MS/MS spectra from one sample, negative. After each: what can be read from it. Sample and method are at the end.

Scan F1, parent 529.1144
65.003 12 C4HO-
81.035 47 C5H5O-
136.988 9
145.066 5 C10H9O-
164.983 15
169.066 3
171.045 5 C11H7O2-
187.077 81 C12H11O2-
188.080 3
241.051 27 C14H9O4-
259.061 4
269.046 100 C15H9O5-
270.049 5
Annotation: Tentative composition C29H21O10-. Energy setting: 27.5.

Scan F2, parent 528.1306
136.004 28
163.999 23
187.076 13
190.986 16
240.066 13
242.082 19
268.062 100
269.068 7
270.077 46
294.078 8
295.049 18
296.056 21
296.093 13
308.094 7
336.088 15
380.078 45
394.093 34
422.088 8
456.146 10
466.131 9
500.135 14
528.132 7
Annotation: Neutral losses: CO to 500.135. Formula candidates: C29H22NO9- (96% of fragment height). The first would be C29H23NO9 as [M-H]-. Under C29H22NO9-: assigned ions: 500.135 C28H22NO8-, 466.131 C28H20NO6-, 456.146 C27H22NO6-, 422.088 C22H16NO8-, 394.093 C21H16NO7-, 380.078 C20H14NO7-, 336.088 C19H14NO5-, 308.094 C18H14NO4-, 296.093 C17H14NO4-, 296.056 C16H10NO5-, 294.078 C17H12NO4-, 270.077 C15H12NO4-, 268.062 C15H10NO4-, 242.082 C14H12NO3-, 240.066 C14H10NO3-, 187.076 C12H11O2-. Energy setting: 27.5.

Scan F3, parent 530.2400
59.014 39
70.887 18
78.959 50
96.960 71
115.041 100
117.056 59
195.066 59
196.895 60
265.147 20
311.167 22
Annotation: By mass alone: 117.056 C5H9O3-, 115.041 C5H7O3-, 59.014 C2H3O2-. Energy setting: 27.5.

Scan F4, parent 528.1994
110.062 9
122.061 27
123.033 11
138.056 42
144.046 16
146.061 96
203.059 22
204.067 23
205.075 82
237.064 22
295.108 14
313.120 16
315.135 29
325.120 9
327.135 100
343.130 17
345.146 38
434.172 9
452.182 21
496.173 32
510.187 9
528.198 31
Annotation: Neutral losses: CH4O to 496.173. By mass alone: 138.056 C7H8NO2-, 122.061 C7H8NO-, 110.062 C6H8NO-. Formula candidates: C26H30N3O9- (100% of fragment height). Energy setting: 27.5.

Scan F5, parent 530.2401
59.013 7 C2H3O2-
97.030 10 C5H5O2-
115.040 100 C5H7O3-
117.055 8 C5H9O3-
164.978 8
195.067 56 C10H11O4-
196.895 16
305.250 13
426.964 9
427.211 18
487.234 12 C27H35O8- (loss of HNCO)
Annotation: Tentative composition C28H36NO9-. Energy setting: 27.5.

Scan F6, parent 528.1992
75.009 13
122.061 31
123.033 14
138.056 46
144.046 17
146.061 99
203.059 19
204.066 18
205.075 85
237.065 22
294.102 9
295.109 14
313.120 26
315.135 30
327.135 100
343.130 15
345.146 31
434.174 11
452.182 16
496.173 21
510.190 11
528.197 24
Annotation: Neutral losses: H2O to 510.190, CH4O to 496.173. Formula candidates: C26H30N3O9- (100% of fragment height). The first would be C26H31N3O9 as [M-H]-. Under C26H30N3O9-: fragment formulas: 510.190 C26H28N3O8-, 496.173 C25H26N3O8-, 452.182 C24H26N3O6-, 434.174 C24H24N3O5-, 345.146 C18H21N2O5-, 343.130 C18H19N2O5-, 327.135 C18H19N2O4-, 315.135 C17H19N2O4-, 313.120 C17H17N2O4-, 295.109 C17H15N2O3-, 204.066 C11H10NO3-, 146.061 C9H8NO-, 144.046 C9H6NO-, 138.056 C7H8NO2-, 122.061 C7H8NO-, 75.009 C2H3O3-. Energy setting: 27.5.

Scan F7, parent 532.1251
65.998 3
98.025 8 C4H4NO2-
126.020 11 C5H4NO3-
140.035 5 C6H6NO3-
166.015 3
168.030 9 C7H6NO4-
171.045 4
175.999 3
192.030 3
218.009 3
228.067 3
236.020 4
242.082 17 C14H12NO3-
268.063 3
269.044 2
270.077 41 C15H12NO4-
280.061 3
296.056 4 C16H10NO5-
312.088 10 C17H14NO5-
322.073 18 C18H12NO5-
340.083 100 C18H14NO6- (loss of C10H8O4)
341.086 4
Annotation: Tentative composition C28H22NO10-. Energy setting: 27.5.

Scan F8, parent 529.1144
65.003 14 C4HO-
81.035 61 C5H5O-
92.998 2
96.993 3
136.988 15
145.066 7 C10H9O-
164.983 16
169.066 3
171.045 9 C11H7O2-
187.077 73 C12H11O2-
188.080 4
241.051 36 C14H9O4-
259.061 4
269.046 100 C15H9O5-
270.050 5
Annotation: Tentative composition C29H21O10-. Energy setting: 27.5.

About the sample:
Organism listed for the study: Scutellaria barbata
MS platform: Q Exactive
Title: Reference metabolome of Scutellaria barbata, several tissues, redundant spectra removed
